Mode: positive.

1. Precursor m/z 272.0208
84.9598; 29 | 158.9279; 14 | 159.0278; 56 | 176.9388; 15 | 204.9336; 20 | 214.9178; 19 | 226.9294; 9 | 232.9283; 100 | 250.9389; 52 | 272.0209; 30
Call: Reads as inorganic or metal-containing ion. Elutes at 0.6 min.

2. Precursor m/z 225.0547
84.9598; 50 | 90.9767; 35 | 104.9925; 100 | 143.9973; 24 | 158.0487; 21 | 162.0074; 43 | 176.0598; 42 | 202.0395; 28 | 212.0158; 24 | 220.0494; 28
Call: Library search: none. No confident formula. Elutes at 0.6 min.

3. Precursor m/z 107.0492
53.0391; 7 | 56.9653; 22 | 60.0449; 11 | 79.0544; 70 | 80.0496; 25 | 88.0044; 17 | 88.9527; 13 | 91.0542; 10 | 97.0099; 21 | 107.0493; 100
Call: The ion is C7H7O+. Elutes at 0.8 min.

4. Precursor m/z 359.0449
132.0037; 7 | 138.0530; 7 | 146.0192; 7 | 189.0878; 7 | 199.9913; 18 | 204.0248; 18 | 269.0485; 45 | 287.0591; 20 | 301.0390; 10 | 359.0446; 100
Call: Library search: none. No confident formula. Elutes at 0.9 min.

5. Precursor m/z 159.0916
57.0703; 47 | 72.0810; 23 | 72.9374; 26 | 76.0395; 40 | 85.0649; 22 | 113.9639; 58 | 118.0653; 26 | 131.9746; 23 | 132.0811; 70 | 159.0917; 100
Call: The ion is C10H11N2+. Elutes at 1.0 min.

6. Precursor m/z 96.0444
55.0547; 5 | 56.0499; 5 | 56.9652; 4 | 67.0545; 3 | 68.0498; 80 "C4H6N+ loss of CO" | 69.0338; 8 "C4H5O+ loss of HCN" | 69.0450; 9 | 79.0544; 4 | 80.0133; 4 "C4H2NO+ loss of CH4" | 96.0444; 100 "C5H6NO+ (precursor)"
Call: Tentative composition C5H6NO+. Elutes at 1.0 min.

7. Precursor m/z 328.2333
80.9481; 5 | 89.0598; 100 "C4H9O2+" | 90.9768; 5 | 103.0392; 11 "C4H7O3+" | 133.0863; 65 "C6H13O3+" | 174.9570; 5 | 177.1127; 11 "C8H17O4+" | 283.1753; 77 "C12H27O7+ loss of C2H7N" | 284.1794; 9 | 328.2345; 8 "C14H34NO7+ (precursor)"
Call: Tentatively CCOCCOCCOCCOCCOCCOCCO (C14H30O7, [M+NH4]+). Likely class: Organooxygen compounds. Elutes at 1.5 min.
Candidates for C14H30O7 [M+NH4]+, with the chance of each: CCOCCOCCOCCOCCOCCOCCO 60%; other 40%

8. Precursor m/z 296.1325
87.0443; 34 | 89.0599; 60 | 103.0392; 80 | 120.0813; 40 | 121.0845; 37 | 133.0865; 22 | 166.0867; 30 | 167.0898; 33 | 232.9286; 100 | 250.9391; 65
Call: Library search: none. No confident formula. Neutral losses: C5H7NO3 to 167.0898. Low-mass fragments fit 133.0865 C6H13O3+, 120.0813 C8H10N+, 103.0392 C4H7O3+, 89.0599 C4H9O2+, 87.0443 C4H7O2+. Commonly read as 133.0865 (polyethylene glycol unit), 120.0813 (phenylalanine immonium), 89.0599 (polyethylene glycol unit), though other structures fit. Elutes at 1.6 min.

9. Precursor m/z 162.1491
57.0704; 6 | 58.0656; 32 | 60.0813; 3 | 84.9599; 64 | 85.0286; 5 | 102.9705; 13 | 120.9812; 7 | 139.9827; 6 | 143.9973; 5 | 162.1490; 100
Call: Tentative composition C8H20NO2+. The call may need more than this one scan. Elutes at 1.7 min.

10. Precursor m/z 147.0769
72.0812; 20 "C4H10N+ loss of CHNO3" | 84.0446; 99 "C4H6NO+ loss of CH5NO2" | 84.0809; 38 | 88.9528; 55 | 97.0078; 27 | 119.0496; 10 | 120.0240; 9 | 130.0085; 11 | 130.0504; 100 "C5H8NO3+ loss of NH3" | 130.0869; 21
Call: [M+H]+ of C5H10N2O3, probably Glutamine, NC(=O)CCC(N)C(=O)O. Likely class: Carboxylic acids and derivatives. Elutes at 1.9 min.
Candidates for C5H10N2O3 [M+H]+, with the chance of each: Glutamine, NC(=O)CCC(N)C(=O)O 80%; other 20%

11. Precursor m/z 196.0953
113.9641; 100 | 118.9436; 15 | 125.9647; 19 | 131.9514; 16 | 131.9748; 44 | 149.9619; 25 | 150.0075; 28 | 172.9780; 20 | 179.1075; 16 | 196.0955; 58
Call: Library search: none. No confident formula. Elutes at 2.0 min.

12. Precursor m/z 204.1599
85.0286; 14 "C4H5O2+" | 100.0759; 34 "C5H10NO+" | 123.0808; 15 "C8H11O+ loss of C2H11NO2" | 137.0603; 7 | 141.0916; 6 "C8H13O2+ loss of C2H9NO" | 146.0605; 8 | 169.0865; 5 | 187.0973; 11 | 188.0713; 11 | 204.1600; 100 "C10H22NO3+ (precursor)"
Call: Tentative composition C10H22NO3+. Elutes at 2.0 min.

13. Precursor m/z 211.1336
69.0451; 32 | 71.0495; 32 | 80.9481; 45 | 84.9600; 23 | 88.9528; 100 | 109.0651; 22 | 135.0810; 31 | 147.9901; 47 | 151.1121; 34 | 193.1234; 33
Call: The ion is C12H19O3+. Elutes at 2.2 min.

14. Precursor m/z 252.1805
59.0497; 4 "C3H7O+" | 80.9481; 10 | 82.9449; 3 | 101.0599; 100 "C5H9O2+" | 102.0632; 4 | 105.0700; 3 | 113.0600; 3 | 217.1221; 4 | 234.1490; 17 | 235.1324; 10
Call: Tentative composition C11H26NO5+. Another ion of the same compound would help confirm this. Elutes at 2.6 min.

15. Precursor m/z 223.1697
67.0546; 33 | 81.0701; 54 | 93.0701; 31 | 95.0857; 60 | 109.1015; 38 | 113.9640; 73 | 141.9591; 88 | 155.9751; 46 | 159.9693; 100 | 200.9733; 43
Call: Tentative composition C14H23O2+. Some main peaks are unassigned, so the spectrum may be mixed. Elutes at 2.7 min.

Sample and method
Source: Mus musculus
Acquired on: Q Exactive
Study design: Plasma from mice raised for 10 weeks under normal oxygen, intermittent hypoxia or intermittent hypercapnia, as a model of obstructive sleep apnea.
Sample: material: blood plasma; time: 10 weeks
Project: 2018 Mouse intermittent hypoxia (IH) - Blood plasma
